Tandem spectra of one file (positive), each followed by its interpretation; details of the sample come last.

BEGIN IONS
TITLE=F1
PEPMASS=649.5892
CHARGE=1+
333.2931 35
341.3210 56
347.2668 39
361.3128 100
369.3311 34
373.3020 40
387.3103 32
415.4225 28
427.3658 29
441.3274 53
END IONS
Best ion formula, uncertain: C45H77O2+. A better scan would help confirm this. Much of the strong signal is not assigned to this ion. Observed at 28.2 min.

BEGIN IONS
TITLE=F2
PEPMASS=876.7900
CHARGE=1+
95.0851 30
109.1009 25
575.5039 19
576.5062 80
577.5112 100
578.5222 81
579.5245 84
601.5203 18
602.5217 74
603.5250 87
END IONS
Best ion formula, uncertain: C55H104NO6+. The selected precursor is its M+2 isotope peak. Observed at 27.6 min.

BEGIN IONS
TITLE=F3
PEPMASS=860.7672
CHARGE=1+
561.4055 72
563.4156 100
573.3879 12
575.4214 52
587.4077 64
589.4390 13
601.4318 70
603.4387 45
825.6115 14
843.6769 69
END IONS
Best ion formula, uncertain: C54H102NO6+. Much of the strong signal is not assigned to this ion. Observed at 27.4 min.

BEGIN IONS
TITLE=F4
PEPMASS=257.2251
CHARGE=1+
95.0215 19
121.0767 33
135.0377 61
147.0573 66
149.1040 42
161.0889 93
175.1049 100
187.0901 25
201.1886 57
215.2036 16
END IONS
Ion formula C19H29+; adduct and structure open. A better scan would help confirm this. Much of the strong signal is not assigned to this ion. Observed at 28.2 min.

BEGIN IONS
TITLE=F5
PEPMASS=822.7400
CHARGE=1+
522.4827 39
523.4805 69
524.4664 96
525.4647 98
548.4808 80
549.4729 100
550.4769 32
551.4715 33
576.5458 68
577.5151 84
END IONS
Best ion formula, uncertain: C51H98NO6+. The selected precursor is its M+2 isotope peak. Observed at 27.0 min.

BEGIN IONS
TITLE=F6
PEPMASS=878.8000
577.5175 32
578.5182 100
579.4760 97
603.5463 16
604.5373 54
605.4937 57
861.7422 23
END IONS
Best ion formula, uncertain: C55H106NO6+. The selected precursor is its M+2 isotope peak. Observed at 27.8 min.

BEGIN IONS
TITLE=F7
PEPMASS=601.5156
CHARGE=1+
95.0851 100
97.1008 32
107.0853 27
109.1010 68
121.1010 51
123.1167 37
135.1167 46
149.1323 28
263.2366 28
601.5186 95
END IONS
Ion C39H69O4+, likely [M+H-H2O]+ of C39H70O5; structure open. Observed at 27.5 min.
Annotated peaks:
  601.5186 = C39H69O4+ (precursor)
  263.2366 = C18H31O+
  149.1323 = C11H17+
  135.1167 = C10H15+
  123.1167 = C9H15+
  121.1010 = C9H13+
  109.1010 = C8H13+
  107.0853 = C8H11+
  97.1008 = C7H13+
  95.0851 = C7H11+

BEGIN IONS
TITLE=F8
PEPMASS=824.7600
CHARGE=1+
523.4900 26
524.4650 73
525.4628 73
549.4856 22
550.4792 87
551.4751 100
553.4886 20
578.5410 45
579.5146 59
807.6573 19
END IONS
Best ion formula, uncertain: C51H100NO6+. The selected precursor is its M+2 isotope peak. Observed at 27.4 min.

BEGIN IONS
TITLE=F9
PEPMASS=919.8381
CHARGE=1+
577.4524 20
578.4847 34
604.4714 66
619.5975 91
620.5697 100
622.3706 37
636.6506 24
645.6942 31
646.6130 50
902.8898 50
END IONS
Best ion formula, uncertain: C57H111N2O6+. Another ion of the same compound would help confirm this. Observed at 28.3 min.

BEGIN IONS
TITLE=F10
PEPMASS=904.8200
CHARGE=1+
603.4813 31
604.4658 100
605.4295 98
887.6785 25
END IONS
Best ion formula, uncertain: C57H108NO6+. The selected precursor is its M+2 isotope peak. Observed at 27.9 min.

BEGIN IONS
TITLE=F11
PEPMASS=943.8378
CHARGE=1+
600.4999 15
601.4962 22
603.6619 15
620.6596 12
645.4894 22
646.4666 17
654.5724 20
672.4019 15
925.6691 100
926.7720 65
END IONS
Ion formula C59H111N2O6+; adduct and structure open. Another ion of the same compound would help confirm this. Observed at 27.9 min.

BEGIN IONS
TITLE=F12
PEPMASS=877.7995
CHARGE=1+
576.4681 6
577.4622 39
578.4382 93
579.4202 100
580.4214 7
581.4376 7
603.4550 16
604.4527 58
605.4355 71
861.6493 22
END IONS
Best ion formula, uncertain: C55H106NO6+. The selected precursor is its M+1 isotope peak. Observed at 28.0 min.

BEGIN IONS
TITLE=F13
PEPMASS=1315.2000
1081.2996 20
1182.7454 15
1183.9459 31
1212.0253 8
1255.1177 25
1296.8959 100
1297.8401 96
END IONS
Best ion formula, uncertain: C90H156NO4+. Another ion of the same compound would help confirm this. Much of the strong signal is not assigned to this ion. Observed at 28.2 min.

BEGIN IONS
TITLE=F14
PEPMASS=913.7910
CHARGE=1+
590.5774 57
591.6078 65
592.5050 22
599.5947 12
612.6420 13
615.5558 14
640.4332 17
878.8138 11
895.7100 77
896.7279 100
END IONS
Ion formula C57H105N2O6+; adduct and structure open. Another ion of the same compound would help confirm this. Observed at 27.1 min.

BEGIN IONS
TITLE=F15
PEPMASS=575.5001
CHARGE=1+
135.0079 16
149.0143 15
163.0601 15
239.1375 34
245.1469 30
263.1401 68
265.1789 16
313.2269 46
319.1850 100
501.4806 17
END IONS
Ion formula C37H67O4+; adduct and structure open. A better scan would help confirm this. Much of the strong signal is not assigned to this ion. Observed at 27.5 min.

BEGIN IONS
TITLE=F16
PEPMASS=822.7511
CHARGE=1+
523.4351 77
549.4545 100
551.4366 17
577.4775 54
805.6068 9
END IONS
Best ion formula, uncertain: C51H100NO6+. A better scan would help confirm this. Much of the strong signal is not assigned to this ion. Observed at 27.4 min.

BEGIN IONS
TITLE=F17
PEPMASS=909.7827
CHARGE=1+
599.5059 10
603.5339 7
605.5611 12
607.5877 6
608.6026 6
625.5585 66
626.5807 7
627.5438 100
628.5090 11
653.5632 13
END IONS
Ion formula C57H106NaO6+; adduct and structure open. A better scan would help confirm this. Observed at 28.3 min.

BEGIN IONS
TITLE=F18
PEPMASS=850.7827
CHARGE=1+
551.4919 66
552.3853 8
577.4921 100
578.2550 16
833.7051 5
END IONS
Ion formula C53H104NO6+; adduct and structure open. A better scan would help confirm this. Much of the strong signal is not assigned to this ion. Observed at 27.8 min.

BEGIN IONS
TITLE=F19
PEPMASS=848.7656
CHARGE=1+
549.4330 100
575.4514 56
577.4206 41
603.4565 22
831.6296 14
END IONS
Best ion formula, uncertain: C53H102NO6+. Much of the strong signal is not assigned to this ion. Observed at 27.4 min.

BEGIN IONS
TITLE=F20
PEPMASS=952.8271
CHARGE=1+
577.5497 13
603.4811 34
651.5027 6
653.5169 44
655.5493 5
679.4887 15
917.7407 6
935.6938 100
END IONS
Ion formula C61H110NO6+; adduct and structure open. A better scan would help confirm this. Much of the strong signal is not assigned to this ion. Observed at 27.7 min.

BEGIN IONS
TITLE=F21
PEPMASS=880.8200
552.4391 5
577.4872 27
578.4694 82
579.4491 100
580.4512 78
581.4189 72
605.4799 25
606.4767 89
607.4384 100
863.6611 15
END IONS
Best ion formula, uncertain: C55H108NO6+. The selected precursor is its M+2 isotope peak. Observed at 28.3 min.

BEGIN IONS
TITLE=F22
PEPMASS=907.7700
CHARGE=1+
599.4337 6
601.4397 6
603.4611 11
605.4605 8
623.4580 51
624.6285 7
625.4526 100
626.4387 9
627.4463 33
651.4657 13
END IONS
Ion formula C57H104NaO6+; adduct and structure open. A better scan would help confirm this. Observed at 28.0 min.

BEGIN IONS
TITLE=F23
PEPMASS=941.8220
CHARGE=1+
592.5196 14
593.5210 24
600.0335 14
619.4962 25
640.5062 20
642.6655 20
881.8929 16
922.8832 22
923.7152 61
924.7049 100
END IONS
Ion formula C59H109N2O6+; adduct and structure open. Another ion of the same compound would help confirm this. Observed at 27.6 min.

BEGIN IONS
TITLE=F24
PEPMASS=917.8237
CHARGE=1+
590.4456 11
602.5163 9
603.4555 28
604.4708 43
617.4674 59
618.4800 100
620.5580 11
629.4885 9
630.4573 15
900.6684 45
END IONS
Best ion formula, uncertain: C57H109N2O6+. Another ion of the same compound would help confirm this. Much of the strong signal is not assigned to this ion. Observed at 28.0 min.

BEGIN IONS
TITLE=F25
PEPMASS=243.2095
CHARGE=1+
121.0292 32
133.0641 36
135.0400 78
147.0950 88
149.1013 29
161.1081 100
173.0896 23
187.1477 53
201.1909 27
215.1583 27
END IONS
Ion formula C18H27+; adduct and structure open. A better scan would help confirm this. Much of the strong signal is not assigned to this ion. Observed at 28.2 min.

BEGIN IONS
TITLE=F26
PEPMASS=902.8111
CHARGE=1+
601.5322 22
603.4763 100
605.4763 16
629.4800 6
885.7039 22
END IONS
Best ion formula, uncertain: C57H108NO6+. A better scan would help confirm this. Much of the strong signal is not assigned to this ion. Observed at 27.9 min.

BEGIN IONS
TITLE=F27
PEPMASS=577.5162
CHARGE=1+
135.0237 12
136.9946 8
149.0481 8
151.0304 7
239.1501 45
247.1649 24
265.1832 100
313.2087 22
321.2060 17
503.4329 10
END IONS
Ion formula C37H69O4+; adduct and structure open. A better scan would help confirm this. Much of the strong signal is not assigned to this ion. Observed at 27.9 min.

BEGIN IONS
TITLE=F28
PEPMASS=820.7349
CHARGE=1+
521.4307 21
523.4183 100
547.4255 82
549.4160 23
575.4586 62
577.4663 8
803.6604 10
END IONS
Best ion formula, uncertain: C51H98NO6+. A better scan would help confirm this. Much of the strong signal is not assigned to this ion. Observed at 27.1 min.

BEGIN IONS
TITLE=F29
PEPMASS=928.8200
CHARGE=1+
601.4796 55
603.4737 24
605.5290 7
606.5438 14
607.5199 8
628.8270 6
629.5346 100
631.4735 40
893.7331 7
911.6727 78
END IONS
Best ion formula, uncertain: C59H108NO6+. Class: Glycerolipids. The selected precursor is its M+2 isotope peak. Observed at 27.9 min.

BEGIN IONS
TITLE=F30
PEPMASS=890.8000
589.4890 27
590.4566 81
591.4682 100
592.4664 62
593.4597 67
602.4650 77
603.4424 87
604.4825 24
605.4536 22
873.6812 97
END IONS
Best ion formula, uncertain: C56H106NO6+. The selected precursor is its M+2 isotope peak. Observed at 27.7 min.

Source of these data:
Species: Homo sapiens
MS platform: LTQ Velos ETD
Clinical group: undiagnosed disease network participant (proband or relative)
Material: blood plasma
Method: LC-MS/MS lipidomics positive mode
Study: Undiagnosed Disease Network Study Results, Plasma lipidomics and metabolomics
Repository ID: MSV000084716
